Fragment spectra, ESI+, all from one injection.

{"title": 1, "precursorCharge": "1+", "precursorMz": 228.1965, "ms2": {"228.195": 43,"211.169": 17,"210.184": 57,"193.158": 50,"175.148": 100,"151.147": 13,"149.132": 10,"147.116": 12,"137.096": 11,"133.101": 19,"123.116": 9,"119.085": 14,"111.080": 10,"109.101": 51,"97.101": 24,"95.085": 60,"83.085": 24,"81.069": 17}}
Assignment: Small ions: 151.147 C11H19+, 123.116 C9H15+, 111.080 C7H11O+, 109.101 C8H13+, 97.101 C7H13+, 95.085 C7H11+, 83.085 C6H11+, 81.069 C6H9+. Formula: undetermined. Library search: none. It comes off at 7.1 min.

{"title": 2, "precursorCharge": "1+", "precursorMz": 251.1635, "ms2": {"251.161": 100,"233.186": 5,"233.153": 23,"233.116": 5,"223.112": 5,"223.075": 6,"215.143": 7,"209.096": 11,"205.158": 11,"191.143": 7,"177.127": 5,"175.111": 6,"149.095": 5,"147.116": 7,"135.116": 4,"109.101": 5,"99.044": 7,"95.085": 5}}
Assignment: Losses from the precursor: H2O to 233.153, 2 H2O to 215.143, CH2O2 to 205.158, C2H4O2 to 191.143. Small ions: 149.095 C10H13O+, 147.116 C11H15+, 135.116 C10H15+, 109.101 C8H13+, 99.044 C5H7O2+, 95.085 C7H11+. Formula: undetermined. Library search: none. It comes off at 7.2 min.

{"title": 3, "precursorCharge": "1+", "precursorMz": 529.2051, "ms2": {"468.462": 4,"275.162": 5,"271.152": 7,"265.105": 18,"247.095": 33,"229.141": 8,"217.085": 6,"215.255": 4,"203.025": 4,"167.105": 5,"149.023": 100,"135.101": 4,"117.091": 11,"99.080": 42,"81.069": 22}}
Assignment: Small ions: 117.091 C6H13O2+, 99.080 C6H11O+, 81.069 C6H9+. Formula: undetermined. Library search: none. It comes off at 8.2 min.

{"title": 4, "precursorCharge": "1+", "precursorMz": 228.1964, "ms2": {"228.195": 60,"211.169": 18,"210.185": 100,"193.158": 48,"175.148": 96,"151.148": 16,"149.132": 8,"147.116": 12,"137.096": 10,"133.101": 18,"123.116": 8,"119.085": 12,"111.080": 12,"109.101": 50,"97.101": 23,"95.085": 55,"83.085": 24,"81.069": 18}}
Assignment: Losses from the precursor: NH3 to 211.169. Small ions: 151.148 C11H19+, 123.116 C9H15+, 111.080 C7H11O+, 109.101 C8H13+, 97.101 C7H13+, 95.085 C7H11+, 83.085 C6H11+, 81.069 C6H9+. Formula: undetermined. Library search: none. It comes off at 8.2 min.

{"title": 5, "precursorCharge": "1+", "precursorMz": 423.2153, "ms2": {"363.212": 3,"275.163": [100, "C17H23O3+ loss of C9H8O2"],"257.153": [24, "C17H21O2+ loss of C9H10O3"],"251.124": 10,"229.141": 3,"195.099": 8,"165.127": [21, "C11H17O+"],"149.059": 2,"147.116": [19, "C11H15+"],"137.059": 2,"123.044": [14, "C7H7O2+"],"121.101": [4, "C9H13+"],"121.028": 2,"107.085": 3,"107.049": [14, "C7H7O+"],"105.069": 2,"83.049": [4, "C5H7O+"]}}
Assignment: Ion formula probably C26H31O5+. It comes off at 8.3 min.

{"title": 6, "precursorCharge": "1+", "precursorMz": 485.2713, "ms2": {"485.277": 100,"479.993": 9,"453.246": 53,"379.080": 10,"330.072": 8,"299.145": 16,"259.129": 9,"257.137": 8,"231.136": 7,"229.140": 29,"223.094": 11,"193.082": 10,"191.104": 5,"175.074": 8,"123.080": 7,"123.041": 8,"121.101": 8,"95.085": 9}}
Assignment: Losses from the precursor: CH4O to 453.246. Small ions: 121.101 C9H13+, 95.085 C7H11+. Formula: undetermined. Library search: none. It comes off at 8.4 min.

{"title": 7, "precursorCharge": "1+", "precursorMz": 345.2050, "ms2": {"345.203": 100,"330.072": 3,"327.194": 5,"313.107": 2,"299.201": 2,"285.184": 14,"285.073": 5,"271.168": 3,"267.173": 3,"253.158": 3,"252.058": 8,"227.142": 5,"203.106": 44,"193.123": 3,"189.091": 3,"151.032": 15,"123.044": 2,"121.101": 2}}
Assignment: Losses from the precursor: H2O to 327.194, C2H4O2 to 285.184. Small ions: 123.044 C7H7O2+. Formula: undetermined. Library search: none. It comes off at 8.4 min.

{"title": 8, "precursorCharge": "1+", "precursorMz": 395.2395, "ms2": {"395.237": [100, "C20H36NaO6+ precursor"],"385.001": 2,"383.999": 6,"363.212": [2, "C19H32NaO5+ loss of CH4O"],"363.119": 2,"291.192": [2, "C16H28NaO3+ loss of C4H8O3"],"229.141": [12, "C10H22NaO4+ loss of C10H14O2"],"223.093": [2, "C10H16NaO4+ loss of C10H20O2"],"209.113": [2, "C10H18NaO3+ loss of C10H18O3"],"195.098": [2, "C9H16NaO3+"],"195.062": [4, "C8H12NaO4+"],"193.083": [2, "C9H14NaO3+"],"173.116": 2,"121.101": [4, "C9H13+"],"111.079": [2, "C7H11O+"],"109.101": [5, "C8H13+"],"95.085": [3, "C7H11+"],"93.069": [2, "C7H9+"]}}
Assignment: Ion formula probably C20H36NaO6+. It comes off at 8.5 min.

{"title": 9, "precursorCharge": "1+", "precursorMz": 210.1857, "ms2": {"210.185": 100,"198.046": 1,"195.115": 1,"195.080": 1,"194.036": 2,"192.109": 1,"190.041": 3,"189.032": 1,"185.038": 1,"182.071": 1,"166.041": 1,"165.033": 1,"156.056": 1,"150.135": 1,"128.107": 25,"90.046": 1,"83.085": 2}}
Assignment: Small ions: 128.107 C7H14NO+, 83.085 C6H11+. Formula: undetermined. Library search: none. It comes off at 8.7 min.

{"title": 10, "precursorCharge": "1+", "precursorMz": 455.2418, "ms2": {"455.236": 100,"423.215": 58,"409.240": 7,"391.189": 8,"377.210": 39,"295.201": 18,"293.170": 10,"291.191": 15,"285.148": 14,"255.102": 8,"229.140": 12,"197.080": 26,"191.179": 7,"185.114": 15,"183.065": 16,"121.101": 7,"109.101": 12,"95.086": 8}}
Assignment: Losses from the precursor: CH4O to 423.215. Small ions: 121.101 C9H13+, 109.101 C8H13+, 95.086 C7H11+. Formula: undetermined. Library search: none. It comes off at 9.0 min.

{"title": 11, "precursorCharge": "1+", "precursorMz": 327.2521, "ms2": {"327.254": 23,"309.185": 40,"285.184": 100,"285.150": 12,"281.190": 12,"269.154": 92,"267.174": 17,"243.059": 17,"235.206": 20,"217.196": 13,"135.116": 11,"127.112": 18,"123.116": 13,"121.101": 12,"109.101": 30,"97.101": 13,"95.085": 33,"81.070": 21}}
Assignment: Ion formula probably C19H35O4+. It comes off at 9.1 min.

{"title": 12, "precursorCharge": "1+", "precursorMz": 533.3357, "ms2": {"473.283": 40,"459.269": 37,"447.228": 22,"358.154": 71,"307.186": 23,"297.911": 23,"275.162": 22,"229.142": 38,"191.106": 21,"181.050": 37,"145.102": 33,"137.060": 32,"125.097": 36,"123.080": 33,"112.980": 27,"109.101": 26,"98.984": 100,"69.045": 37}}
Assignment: Composition C24H55O8P2+; not identified further. This scan alone may not settle the call. It comes off at 9.2 min.

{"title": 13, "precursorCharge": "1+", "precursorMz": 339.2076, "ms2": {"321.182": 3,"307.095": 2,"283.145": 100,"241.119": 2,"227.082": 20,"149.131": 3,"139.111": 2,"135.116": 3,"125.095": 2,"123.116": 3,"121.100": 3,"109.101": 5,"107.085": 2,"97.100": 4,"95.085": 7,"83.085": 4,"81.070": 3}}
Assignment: Losses from the precursor: C4H8 to 283.145. Small ions: 109.101 C8H13+, 95.085 C7H11+. Candidate ion formulas, none certain: C20H32ClO2+ (57% of fragment height). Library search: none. It comes off at 9.8 min.

{"title": 14, "precursorCharge": "1+", "precursorMz": 297.2408, "ms2": {"279.232": 85,"279.174": 53,"269.189": 49,"269.117": 42,"267.207": 53,"265.085": 55,"255.174": 43,"251.179": 79,"159.116": [53, "C12H15+ loss of C6H18O3"],"149.132": [44, "C11H17+ loss of C7H16O3"],"145.101": [46, "C11H13+ loss of C7H20O3"],"135.116": [47, "C10H15+ loss of C8H18O3"],"123.116": [70, "C9H15+ loss of C9H18O3"],"121.101": [56, "C9H13+ loss of C9H20O3"],"109.101": [92, "C8H13+ loss of C10H20O3"],"95.085": [100, "C7H11+"],"81.070": [55, "C6H9+"],"69.070": [60, "C5H9+"]}}
Assignment: Ion formula probably C18H33O3+. Another ion of the same compound would help confirm this. It comes off at 10.2 min.

{"title": 15, "precursorCharge": "1+", "precursorMz": 311.1997, "ms2": {"311.200": [100, "C21H27O2+ precursor"],"293.189": [32, "C21H25O+ loss of H2O"],"283.169": [1, "C19H23O2+ loss of C2H4"],"269.190": [1, "C19H25O+ loss of C2H2O"],"269.152": 1,"265.194": [2, "C20H25+ loss of CH2O2"],"241.122": [15, "C16H17O2+ (piece *c1cc(O)c2c(c1)OC(C)(C)c1ccc(C)cc1-2)"],"237.127": [3, "C17H17O+ loss of C4H10O"],"223.111": [32, "C16H15O+ loss of C5H12O"],"222.102": 1,"213.090": [1, "C14H13O2+ loss of C7H14"],"195.116": [2, "C15H15+ loss of C6H12O2"],"135.117": 1,"123.117": 1,"109.101": [2, "C8H13+"],"95.085": [2, "C7H11+"],"81.069": 1,"71.085": 1}}
Assignment: [M+H]+ of C21H26O2, probably Cannabinol, CCCCCc1cc(O)c2c(c1)OC(C)(C)c1ccc(C)cc1-2. Class: Benzopyrans. It comes off at 10.2 min.
Candidates for C21H26O2 [M+H]+, with the chance of each: Cannabinol, CCCCCc1cc(O)c2c(c1)OC(C)(C)c1ccc(C)cc1-2 71%; Cannabinodiol, C=C(C)c1ccc(C)cc1-c1c(O)cc(CCCCC)cc1O 5%; 6,6,10-trimethyl-3-pentylbenzo[c]chromen-1-ol, CCCCCc1cc(O)c2c(c1)OC(C)(C)c1cccc(C)c1-2 4%; something else 20%

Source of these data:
Source given for the study: environmental samples
Acquired on: LTQ Orbitrap Elite
Study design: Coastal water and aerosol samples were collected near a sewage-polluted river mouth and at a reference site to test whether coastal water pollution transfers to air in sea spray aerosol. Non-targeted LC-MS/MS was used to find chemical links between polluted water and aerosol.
Sample metadata: material: sea spray aerosol on filter
Dataset: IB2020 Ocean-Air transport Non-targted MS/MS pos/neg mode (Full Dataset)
